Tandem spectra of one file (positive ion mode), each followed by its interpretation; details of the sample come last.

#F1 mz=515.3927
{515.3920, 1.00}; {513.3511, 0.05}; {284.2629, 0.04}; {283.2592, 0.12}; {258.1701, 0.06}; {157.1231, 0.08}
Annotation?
Ion formula C27H56NaO7+; adduct and structure open. This ion alone may not settle the call. Elutes at 595 s.

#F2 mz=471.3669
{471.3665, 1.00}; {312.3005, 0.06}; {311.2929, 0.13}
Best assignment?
C25H52NaO6+; most likely C25H52O6 as [M+Na]+. No structure assigned. Likely class: Organooxygen compounds. This ion alone may not settle the call. Confidence 0.90. Elutes at 596 s.

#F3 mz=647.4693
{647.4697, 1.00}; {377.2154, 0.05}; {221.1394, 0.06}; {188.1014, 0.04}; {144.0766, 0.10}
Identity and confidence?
C33H68NaO10+; most likely C33H68O10 as [M+Na]+. No structure assigned. A better scan would help confirm this. Confidence 0.72. Elutes at 599 s.
Possible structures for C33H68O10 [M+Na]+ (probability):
  CCCCCCCCCCCCCCCOCCOCCOCCOCCOCCOCCOCCOCCOCCO 0.17
  CCCCCCCCCCCCOCC(C)OCC(C)OCC(C)OCCOCCOCCOCCOCCOCCO 0.07
  CCCCCCCCCCCCCOCCOCCOCCOCCOCCOCCOCCOCCOCCOCC 0.06
  not listed 0.70

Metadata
Study organism: Homo sapiens
Mass spectrometer: maXis
Material: child mattress dust
Health: no asthma
Title: Mattress Dust
Accession: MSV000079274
